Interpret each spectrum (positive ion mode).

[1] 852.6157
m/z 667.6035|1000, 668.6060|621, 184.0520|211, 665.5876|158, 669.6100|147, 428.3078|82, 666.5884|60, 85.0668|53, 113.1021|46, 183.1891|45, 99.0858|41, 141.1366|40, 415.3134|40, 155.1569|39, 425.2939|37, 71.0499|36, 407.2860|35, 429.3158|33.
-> Ion formula probably C48H87NO9P+. Confidence 0.52. Retention 8.6 min.
Assigned peaks: 665.5876 C45H77O3+; 667.6035 C45H79O3+

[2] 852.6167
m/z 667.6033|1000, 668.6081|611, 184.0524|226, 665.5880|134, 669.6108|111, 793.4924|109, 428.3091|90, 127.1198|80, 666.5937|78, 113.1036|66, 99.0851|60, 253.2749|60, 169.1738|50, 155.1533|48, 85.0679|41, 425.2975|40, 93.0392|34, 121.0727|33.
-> Ion formula probably C48H87NO9P+. Confidence 0.52. Retention 8.7 min.
Assigned peaks: 665.5880 C45H77O3+; 666.5937 C41H81NO3P+; 667.6033 C45H79O3+; 668.6081 C41H83NO3P+

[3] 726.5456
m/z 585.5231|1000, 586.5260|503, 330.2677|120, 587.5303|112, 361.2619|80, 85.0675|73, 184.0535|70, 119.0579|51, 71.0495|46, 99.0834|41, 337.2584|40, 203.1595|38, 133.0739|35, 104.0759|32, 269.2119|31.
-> Ion formula probably C41H77NO7P+. Likely class: Glycerophospholipids. A better scan would help confirm this. Confidence 0.69. Retention 8.7 min.
Assigned peaks: 71.0495 C4H7O+; 585.5231 C39H69O3+

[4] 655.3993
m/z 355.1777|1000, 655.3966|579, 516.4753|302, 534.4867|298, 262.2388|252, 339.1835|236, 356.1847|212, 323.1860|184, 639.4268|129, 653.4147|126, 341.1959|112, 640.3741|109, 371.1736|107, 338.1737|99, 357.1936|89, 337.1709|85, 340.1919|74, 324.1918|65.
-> Ion formula probably C40H56NaO6+. This spectrum alone may not be enough to confirm it. Much of the strong signal is not assigned to this ion. Retention 8.7 min.

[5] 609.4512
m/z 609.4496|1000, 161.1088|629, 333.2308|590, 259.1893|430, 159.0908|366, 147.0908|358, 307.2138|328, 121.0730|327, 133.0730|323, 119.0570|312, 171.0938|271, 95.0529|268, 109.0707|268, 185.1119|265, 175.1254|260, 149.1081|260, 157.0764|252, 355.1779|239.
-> No confident formula. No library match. Retention 8.7 min.

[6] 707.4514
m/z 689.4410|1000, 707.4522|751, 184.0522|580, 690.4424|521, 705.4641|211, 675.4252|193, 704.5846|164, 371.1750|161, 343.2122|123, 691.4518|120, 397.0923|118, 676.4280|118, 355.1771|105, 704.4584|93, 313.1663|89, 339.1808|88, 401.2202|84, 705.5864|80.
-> Likely formula C41H64O8 ([M+Na]+, ion C41H64NaO8+). A better scan would help confirm this. Confidence 0.72. Retention 8.8 min.
Assigned peaks: 184.0522 C12H8O2+•; 339.1808 C18H27O6+; 343.2122 C18H31O6+; 675.4252 C40H60NaO7+ loss of CH4O; 689.4410 C41H62NaO7+ loss of H2O; 707.4522 precursor

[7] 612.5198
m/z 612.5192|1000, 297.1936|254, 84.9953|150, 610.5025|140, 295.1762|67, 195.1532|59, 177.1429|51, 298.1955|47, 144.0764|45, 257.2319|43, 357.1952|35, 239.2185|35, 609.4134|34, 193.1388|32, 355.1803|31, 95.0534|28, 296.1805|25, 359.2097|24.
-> By mass alone: 144.0764 C5H10N3O2+. No confident formula. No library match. Retention 9.0 min.

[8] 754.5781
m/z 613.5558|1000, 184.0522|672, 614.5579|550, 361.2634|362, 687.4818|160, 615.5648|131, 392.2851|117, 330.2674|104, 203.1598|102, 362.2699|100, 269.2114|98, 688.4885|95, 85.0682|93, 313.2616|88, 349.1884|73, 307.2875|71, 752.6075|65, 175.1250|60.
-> Ion formula probably C43H81NO7P+. Confidence 0.52. Retention 9.0 min.
Assigned peaks: 269.2114 C16H29O3+; 362.2699 C22H36NO3+; 613.5558 C41H73O3+

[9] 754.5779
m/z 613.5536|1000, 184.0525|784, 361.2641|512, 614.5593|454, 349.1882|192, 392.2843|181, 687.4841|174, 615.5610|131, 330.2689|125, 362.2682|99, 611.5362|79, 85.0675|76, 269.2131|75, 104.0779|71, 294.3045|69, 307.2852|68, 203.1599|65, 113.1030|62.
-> Ion formula probably C43H81NO7P+. Confidence 0.52. Retention 9.1 min.
Assigned peaks: 613.5536 C41H73O3+

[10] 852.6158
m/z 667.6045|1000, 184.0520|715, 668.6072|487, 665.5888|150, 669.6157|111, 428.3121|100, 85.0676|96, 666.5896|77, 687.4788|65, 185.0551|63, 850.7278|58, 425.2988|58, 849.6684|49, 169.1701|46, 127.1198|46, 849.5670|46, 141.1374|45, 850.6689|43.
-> Ion formula probably C48H87NO9P+. Confidence 0.52. Retention 9.1 min.
Assigned peaks: 428.3121 C20H47NO6P+; 665.5888 C45H77O3+; 667.6045 C45H79O3+; 669.6157 C45H81O3+

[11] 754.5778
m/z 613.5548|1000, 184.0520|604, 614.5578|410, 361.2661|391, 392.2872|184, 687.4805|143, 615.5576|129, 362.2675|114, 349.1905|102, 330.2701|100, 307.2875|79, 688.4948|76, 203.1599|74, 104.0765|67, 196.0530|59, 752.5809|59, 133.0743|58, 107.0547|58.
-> Ion formula probably C43H81NO7P+. Confidence 0.52. Retention 9.2 min.
Assigned peaks: 613.5548 C41H73O3+

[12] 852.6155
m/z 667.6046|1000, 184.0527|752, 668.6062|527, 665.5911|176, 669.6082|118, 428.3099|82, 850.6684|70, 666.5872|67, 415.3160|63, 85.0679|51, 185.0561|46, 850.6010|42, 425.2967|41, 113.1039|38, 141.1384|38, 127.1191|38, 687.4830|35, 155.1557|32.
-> Ion formula probably C48H87NO9P+. Confidence 0.52. Retention 9.2 min.
Assigned peaks: 667.6046 C45H79O3+

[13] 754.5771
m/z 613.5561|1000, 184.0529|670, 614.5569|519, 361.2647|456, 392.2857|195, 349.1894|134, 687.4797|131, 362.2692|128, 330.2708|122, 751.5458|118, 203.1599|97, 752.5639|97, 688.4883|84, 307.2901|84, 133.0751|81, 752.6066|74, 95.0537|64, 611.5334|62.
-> A weak lead: PE O-38:4, C43H80NO7P, [M+H]+. Confidence 0.52. Retention 9.2 min.
Assigned peaks: 613.5561 C41H73O3+

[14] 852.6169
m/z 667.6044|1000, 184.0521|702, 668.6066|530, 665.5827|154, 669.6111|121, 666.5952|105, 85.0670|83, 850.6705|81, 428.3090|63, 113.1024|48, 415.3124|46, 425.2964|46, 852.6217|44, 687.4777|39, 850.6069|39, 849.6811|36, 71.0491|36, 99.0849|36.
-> Ion formula probably C48H87NO9P+. Confidence 0.52. Retention 9.2 min.
Assigned peaks: 665.5827 C38H82O6P+; 666.5952 C41H81NO3P+; 667.6044 C45H79O3+

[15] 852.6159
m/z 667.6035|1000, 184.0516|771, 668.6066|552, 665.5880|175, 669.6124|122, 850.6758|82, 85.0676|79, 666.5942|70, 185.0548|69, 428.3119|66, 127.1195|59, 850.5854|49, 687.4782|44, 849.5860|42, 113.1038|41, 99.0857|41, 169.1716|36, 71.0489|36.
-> Ion formula probably C48H87NO9P+. Confidence 0.52. Retention 9.2 min.
Assigned peaks: 665.5880 C45H77O3+; 667.6035 C45H79O3+

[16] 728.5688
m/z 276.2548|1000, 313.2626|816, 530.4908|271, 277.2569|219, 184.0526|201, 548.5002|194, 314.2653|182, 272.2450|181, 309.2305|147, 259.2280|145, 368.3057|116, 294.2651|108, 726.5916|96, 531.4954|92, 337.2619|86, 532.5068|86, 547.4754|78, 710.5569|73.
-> Ion formula probably C41H78NO9+. Retention 9.3 min.

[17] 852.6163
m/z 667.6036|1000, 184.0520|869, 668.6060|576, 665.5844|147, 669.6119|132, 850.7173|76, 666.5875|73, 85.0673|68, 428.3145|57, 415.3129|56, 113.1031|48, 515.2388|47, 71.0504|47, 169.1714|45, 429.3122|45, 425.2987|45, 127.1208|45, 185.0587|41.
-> Ion formula probably C48H87NO9P+. Confidence 0.52. Retention 9.3 min.
Assigned peaks: 429.3122 C24H46O4P+; 515.2388 C25H40O9P+; 667.6036 C45H79O3+

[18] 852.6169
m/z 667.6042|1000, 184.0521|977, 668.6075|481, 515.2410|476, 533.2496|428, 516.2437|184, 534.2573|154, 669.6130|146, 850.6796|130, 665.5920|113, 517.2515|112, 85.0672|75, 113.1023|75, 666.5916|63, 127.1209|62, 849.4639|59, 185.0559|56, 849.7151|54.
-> A weak lead: PS O-42:5, C48H86NO9P, [M+H]+. A better scan would help confirm this. Confidence 0.52. Retention 9.3 min.
Assigned peaks: 515.2410 C25H40O9P+; 667.6042 C45H79O3+

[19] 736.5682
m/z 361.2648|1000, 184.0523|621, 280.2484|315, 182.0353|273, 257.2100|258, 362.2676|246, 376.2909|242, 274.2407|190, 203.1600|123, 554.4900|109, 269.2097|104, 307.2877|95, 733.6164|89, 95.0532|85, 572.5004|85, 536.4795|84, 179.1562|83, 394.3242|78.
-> No confident formula. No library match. Retention 9.3 min.

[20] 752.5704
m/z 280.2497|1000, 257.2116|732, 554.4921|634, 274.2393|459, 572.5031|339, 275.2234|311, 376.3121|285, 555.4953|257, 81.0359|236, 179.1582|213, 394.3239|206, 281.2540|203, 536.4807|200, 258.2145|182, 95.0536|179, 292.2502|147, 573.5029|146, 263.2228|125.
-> No confident formula. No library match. Retention 9.4 min.

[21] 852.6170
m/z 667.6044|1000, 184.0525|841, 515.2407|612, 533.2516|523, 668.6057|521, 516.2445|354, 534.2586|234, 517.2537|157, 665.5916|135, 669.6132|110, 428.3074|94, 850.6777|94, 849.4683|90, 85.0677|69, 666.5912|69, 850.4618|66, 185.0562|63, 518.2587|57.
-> A weak lead: PS O-42:5, C48H86NO9P, [M+H]+. A better scan would help confirm this. Confidence 0.68. Retention 9.4 min.
Assigned peaks: 515.2407 C25H40O9P+; 667.6044 C45H79O3+

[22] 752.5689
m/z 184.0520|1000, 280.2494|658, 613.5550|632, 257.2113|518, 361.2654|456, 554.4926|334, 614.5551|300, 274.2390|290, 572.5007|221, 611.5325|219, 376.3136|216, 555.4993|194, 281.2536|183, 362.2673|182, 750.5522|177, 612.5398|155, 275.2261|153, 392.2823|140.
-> A weak lead: HexCer 37:4;O3, C43H77NO9, [M+H]+. Retention 9.4 min.

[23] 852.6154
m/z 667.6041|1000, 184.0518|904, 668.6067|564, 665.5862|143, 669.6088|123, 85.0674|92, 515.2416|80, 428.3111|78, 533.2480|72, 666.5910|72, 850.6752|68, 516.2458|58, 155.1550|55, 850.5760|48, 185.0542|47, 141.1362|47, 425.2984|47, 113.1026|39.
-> Ion formula probably C48H87NO9P+. Confidence 0.52. Retention 9.4 min.
Assigned peaks: 515.2416 C25H40O9P+; 667.6041 C45H79O3+

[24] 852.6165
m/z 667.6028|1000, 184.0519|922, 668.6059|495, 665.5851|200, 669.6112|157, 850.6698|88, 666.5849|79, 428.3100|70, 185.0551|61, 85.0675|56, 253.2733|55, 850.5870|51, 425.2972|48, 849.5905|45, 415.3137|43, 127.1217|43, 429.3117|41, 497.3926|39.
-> Ion formula probably C48H87NO9P+. Confidence 0.52. Retention 9.4 min.
Assigned peaks: 429.3117 C24H46O4P+; 667.6028 C45H79O3+

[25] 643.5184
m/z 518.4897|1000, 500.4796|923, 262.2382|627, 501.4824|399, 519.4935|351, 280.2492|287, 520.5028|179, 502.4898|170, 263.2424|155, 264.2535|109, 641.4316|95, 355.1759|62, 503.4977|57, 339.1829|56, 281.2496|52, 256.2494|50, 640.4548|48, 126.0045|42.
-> Ion formula probably C36H72N2O5P+. This ion alone may not settle the call. Retention 9.5 min.

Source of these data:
Source: Sarcophyton glaucum
Instrument: maXis
Method: C18 reverse phase, ESI positive, maXis
Extract: dichloromethane-methanol (1:1)
Material: soft coral tissue, dried
Genotype: clade D
Latitude and longitude as deposited: 7.54 N, 134.47 E
Title: Sarcophyton coral samples from Palau
Accession: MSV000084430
